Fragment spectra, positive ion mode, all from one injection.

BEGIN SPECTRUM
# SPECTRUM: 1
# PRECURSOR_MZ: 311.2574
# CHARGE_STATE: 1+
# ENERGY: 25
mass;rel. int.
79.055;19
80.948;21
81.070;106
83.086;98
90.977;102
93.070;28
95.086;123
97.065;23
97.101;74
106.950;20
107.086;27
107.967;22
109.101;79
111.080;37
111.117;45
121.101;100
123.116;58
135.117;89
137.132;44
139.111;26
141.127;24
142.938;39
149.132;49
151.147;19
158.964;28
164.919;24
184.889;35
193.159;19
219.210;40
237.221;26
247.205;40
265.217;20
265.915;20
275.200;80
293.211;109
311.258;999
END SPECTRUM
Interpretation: Peaks explained: 95.086 C7H11+, 81.070 C6H9+. A weak lead: MG 16:1, C19H36O4, [M+H-H2O]+. Estimated probability 0.65. RT = 6.6 min

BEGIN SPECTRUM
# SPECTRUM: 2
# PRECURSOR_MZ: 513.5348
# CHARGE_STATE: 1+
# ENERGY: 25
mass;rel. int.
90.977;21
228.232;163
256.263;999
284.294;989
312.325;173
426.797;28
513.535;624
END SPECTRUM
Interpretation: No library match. Ranked ion formulas (unconfirmed): C32H69N2O2+ (score 0.72, explains 76%). If right, neutral C32H68N2O2, [M+H]+. Assuming C32H69N2O2+: peaks explained: 312.325 C20H42NO+, 284.294 C18H38NO+, 256.263 C16H34NO+, 228.232 C14H30NO+. RT = 6.6 min

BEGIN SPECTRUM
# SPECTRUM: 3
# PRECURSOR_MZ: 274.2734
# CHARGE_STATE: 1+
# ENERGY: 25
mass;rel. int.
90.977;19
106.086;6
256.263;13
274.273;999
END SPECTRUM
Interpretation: The ion is C16H36NO2+. RT = 6.6 min

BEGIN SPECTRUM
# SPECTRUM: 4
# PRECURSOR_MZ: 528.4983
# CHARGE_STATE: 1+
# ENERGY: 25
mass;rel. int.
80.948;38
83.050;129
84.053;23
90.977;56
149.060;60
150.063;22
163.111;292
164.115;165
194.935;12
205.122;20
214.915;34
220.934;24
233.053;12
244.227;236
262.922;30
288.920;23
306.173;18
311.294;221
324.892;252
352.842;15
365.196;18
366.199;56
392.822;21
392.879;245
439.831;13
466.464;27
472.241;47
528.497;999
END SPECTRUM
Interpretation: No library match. No confident formula. Fragments with one fitting formula: 163.111 C11H15O+, 83.050 C5H7O+. RT = 6.6 min

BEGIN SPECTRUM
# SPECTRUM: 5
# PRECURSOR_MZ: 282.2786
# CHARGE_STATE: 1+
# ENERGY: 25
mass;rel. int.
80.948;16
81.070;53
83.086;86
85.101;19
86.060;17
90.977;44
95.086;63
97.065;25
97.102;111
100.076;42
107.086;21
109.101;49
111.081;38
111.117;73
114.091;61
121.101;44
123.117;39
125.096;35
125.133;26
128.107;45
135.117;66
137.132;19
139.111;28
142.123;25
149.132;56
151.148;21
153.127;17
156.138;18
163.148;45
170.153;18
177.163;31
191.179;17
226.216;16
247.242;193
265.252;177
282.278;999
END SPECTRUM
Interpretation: Assigned ions: 265.252 C18H33O+, 247.242 C18H31+. C18H36NO+; most likely C18H35NO as [M+H]+. No structure assigned. Likely class: Fatty Acyls. Estimated probability 0.84. RT = 6.6 min

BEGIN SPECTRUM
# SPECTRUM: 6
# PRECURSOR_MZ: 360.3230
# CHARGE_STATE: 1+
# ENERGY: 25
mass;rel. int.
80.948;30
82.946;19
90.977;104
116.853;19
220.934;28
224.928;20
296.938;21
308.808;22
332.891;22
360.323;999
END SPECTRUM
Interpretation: The ion is C22H43NNaO+. This ion alone may not settle the call. RT = 6.6 min

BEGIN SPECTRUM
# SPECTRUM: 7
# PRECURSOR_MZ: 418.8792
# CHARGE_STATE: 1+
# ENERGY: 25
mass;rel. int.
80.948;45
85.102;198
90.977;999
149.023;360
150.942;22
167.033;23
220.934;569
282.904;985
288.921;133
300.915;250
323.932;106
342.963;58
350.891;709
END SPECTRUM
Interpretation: Reads as inorganic or metal-containing ion. Estimated probability 0.80. RT = 6.6 min

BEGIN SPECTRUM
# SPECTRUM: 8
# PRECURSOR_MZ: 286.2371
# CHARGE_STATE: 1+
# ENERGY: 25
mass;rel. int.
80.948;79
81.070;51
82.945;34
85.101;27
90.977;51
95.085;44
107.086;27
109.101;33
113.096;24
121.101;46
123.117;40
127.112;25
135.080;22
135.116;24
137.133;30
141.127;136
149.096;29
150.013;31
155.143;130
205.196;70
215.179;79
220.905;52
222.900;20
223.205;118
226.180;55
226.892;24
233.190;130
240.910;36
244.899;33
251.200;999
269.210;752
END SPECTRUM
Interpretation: Fragments: 269.210 C16H29O3+, 251.200 C16H27O2+, 233.190 C16H25O+, 215.179 C16H23+, 155.143 C10H19O+, 141.127 C9H17O+. C16H32NO3+; most likely C16H28O3 as [M+NH4]+. No structure assigned. Estimated probability 0.84. RT = 6.6 min

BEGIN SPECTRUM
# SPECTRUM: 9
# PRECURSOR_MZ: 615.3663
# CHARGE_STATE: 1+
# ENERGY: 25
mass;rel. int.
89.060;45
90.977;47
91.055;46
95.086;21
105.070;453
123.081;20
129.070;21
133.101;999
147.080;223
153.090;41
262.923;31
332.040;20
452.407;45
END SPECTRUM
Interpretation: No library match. No confident formula. Fragments with one fitting formula: 133.101 C10H13+, 105.070 C8H9+. RT = 6.6 min

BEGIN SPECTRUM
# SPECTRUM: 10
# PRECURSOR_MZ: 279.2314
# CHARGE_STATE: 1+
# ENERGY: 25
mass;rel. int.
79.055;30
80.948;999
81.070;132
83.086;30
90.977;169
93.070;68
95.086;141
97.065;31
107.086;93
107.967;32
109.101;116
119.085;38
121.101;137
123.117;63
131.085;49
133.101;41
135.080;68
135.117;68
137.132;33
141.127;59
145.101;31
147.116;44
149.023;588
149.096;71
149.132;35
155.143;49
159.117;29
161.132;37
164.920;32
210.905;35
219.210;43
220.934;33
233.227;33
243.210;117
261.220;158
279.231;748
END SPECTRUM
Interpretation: Assigned ions: 243.210 C18H27+, 121.101 C9H13+, 95.086 C7H11+, 81.070 C6H9+. The ion is C18H31O2+. RT = 6.6 min

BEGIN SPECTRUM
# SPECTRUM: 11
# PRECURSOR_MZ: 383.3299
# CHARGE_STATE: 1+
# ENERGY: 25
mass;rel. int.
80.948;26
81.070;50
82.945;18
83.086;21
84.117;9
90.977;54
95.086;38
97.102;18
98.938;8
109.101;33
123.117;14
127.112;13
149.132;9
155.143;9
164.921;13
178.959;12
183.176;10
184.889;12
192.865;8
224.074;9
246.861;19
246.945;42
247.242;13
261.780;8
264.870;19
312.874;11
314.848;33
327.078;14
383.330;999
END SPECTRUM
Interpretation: Best ion formula, uncertain: C27H43O+. A better scan would help confirm this. RT = 6.6 min

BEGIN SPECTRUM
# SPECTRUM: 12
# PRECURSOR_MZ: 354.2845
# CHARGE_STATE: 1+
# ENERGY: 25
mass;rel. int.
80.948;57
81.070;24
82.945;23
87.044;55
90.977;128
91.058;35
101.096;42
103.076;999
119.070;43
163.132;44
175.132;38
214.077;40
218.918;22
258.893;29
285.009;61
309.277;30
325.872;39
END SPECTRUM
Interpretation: Main product ions: 163.132 C8H19O3+, 103.076 C5H11O2+, 87.044 C4H7O2+. Best ion formula, uncertain: C17H40NO6+. Estimated probability 0.67. RT = 6.6 min.
Ranked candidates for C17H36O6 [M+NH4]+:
- CCCCOCCOCCOCOCCOCCOCCCC (0.33)
- none of these (0.67)

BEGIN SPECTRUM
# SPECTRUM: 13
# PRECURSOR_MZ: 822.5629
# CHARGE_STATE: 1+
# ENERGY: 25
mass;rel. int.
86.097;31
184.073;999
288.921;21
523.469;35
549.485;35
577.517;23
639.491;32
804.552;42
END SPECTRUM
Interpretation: Assigned ions: 804.552 C46H79NO8P+, 184.073 C5H15NO4P+. Likely the lipid PC 38:6;O (C46H80NO9P, [M+H]+). Estimated probability 0.87. RT = 6.6 min

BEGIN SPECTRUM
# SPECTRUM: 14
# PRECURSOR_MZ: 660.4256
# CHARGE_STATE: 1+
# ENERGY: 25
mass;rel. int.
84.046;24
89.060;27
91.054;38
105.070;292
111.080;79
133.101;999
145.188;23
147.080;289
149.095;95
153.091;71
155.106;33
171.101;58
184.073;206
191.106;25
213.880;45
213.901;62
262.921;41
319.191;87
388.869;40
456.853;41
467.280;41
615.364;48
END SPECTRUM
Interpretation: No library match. Ranked ion formulas (unconfirmed): C41H58NO6+ (score 0.33, explains 67%). Fragments with one fitting formula: 171.101 C9H15O3+, 147.080 C10H11O+, 133.101 C10H13+, 111.080 C7H11O+, 105.070 C8H9+. RT = 6.6 min

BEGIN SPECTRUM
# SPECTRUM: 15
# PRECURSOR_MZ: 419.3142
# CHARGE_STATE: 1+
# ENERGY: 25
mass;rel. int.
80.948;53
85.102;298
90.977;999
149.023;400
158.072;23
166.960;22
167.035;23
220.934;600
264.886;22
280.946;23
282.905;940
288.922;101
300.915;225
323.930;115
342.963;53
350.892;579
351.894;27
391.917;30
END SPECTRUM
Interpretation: Fragments: 149.023 C8H5O3+, 85.102 C6H13+. The ion is C26H43O4+. Some main peaks are unassigned, so the spectrum may be mixed. The spectrum may be mixed. RT = 6.6 min

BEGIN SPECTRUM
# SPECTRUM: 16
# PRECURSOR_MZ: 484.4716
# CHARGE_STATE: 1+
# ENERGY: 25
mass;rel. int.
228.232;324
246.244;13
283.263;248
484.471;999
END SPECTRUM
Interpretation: Assigned ions: 283.263 C18H35O2+, 228.232 C14H30NO+. Best ion formula, uncertain: C30H62NO3+. Estimated probability 0.84. RT = 6.6 min.
Ranked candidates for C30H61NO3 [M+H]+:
- CCCCCCCCCCCCCCCC(=O)OCCN(CCO)CCCCCCCCCC (in silico) (0.10)
- none of these (0.90)

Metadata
Species: Homo sapiens
Mass spectrometer: ABI Sciex 6600 TripleTOF
Genotype: wild type
Strain: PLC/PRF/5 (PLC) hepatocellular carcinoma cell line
Material: Cultured cells
Run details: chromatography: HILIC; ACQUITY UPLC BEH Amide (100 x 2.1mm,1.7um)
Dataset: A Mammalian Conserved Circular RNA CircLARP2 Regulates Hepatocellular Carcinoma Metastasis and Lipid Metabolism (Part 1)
